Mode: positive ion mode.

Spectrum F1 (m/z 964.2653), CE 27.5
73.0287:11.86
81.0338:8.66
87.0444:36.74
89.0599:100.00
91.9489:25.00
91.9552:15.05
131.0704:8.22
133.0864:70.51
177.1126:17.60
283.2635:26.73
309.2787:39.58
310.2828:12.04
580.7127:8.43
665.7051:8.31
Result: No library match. No confident formula. Fragments with one fitting formula: 89.0599 C4H9O2+, 87.0444 C4H7O2+, 73.0287 C3H5O2+. Commonly read as 89.0599 (polyethylene glycol unit), though other structures fit. Observed at 3.0 min.

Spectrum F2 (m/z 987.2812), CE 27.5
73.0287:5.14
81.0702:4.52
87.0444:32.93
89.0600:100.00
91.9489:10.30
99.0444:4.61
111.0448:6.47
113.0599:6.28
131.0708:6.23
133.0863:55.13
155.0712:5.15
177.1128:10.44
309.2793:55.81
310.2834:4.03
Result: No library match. No confident formula. Fragments with one fitting formula: 89.0600 C4H9O2+, 87.0444 C4H7O2+, 73.0287 C3H5O2+. Commonly read as 89.0600 (polyethylene glycol unit), though other structures fit. Observed at 3.0 min.

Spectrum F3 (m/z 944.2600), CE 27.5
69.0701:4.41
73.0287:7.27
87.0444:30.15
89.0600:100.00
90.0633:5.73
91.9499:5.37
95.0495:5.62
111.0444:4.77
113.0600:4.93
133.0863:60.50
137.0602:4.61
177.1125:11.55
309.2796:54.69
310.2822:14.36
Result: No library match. No confident formula. Fragments with one fitting formula: 89.0600 C4H9O2+, 87.0444 C4H7O2+, 73.0287 C3H5O2+. Commonly read as 89.0600 (polyethylene glycol unit), though other structures fit. Observed at 3.0 min.

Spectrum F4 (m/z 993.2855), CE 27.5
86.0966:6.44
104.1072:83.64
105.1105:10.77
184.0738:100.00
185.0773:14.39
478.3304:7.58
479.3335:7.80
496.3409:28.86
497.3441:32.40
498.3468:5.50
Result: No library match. No confident formula. Fragments with one fitting formula: 104.1072 C5H14NO+, 86.0966 C5H12N+. Commonly read as 104.1072 (choline), though other structures fit. The spectrum may be mixed. Observed at 3.1 min.

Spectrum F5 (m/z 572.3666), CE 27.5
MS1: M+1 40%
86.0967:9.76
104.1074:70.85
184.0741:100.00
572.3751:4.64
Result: [M+H]+ of LPC 22:4, C30H54NO7P. This scan alone may not settle the call. (p = 0.93). Observed at 3.2 min.
Fragment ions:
  572.3751 = C30H55NO7P+ precursor
  184.0741 = C5H15NO4P+
  104.1074 = C5H14NO+
  86.0967 = C5H12N+

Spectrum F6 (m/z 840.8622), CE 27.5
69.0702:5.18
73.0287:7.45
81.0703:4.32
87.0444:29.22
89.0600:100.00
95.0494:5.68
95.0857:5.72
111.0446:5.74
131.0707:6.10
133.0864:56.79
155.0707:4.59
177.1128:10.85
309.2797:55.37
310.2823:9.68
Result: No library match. No confident formula. Fragments with one fitting formula: 89.0600 C4H9O2+, 87.0444 C4H7O2+, 73.0287 C3H5O2+, 69.0702 C5H9+. Commonly read as 89.0600 (polyethylene glycol unit), though other structures fit. The spectrum may be mixed. Observed at 3.2 min.

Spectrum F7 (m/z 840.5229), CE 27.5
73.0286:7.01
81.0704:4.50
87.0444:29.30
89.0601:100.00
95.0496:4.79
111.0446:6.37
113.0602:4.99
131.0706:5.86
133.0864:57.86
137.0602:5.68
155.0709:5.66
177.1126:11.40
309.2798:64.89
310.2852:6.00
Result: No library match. No confident formula. Fragments with one fitting formula: 89.0601 C4H9O2+, 87.0444 C4H7O2+, 73.0286 C3H5O2+. Commonly read as 89.0601 (polyethylene glycol unit), though other structures fit. The spectrum may be mixed. Observed at 3.2 min.

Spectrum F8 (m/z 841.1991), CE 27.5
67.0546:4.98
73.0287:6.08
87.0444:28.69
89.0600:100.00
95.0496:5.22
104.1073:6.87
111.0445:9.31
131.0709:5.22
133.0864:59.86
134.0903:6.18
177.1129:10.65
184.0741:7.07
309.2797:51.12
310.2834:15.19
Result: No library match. No confident formula. Fragments with one fitting formula: 104.1073 C5H14NO+, 89.0600 C4H9O2+, 87.0444 C4H7O2+, 73.0287 C3H5O2+. Commonly read as 89.0600 (polyethylene glycol unit), though other structures fit. The spectrum may be mixed. Observed at 3.2 min.

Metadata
Organism or sample type: Mus musculus
Instrument: Thermo Q Exactive Orbitrap
Medium: linoleic acid-enriched diet
Material: blood plasma
Treatment: dimethyl fumarate
This injection: diet: LA; chromatography: Reversed phase; Thermo Acclaim C30 (150 x 2.1mm,3um); sample source: Plasma
Study: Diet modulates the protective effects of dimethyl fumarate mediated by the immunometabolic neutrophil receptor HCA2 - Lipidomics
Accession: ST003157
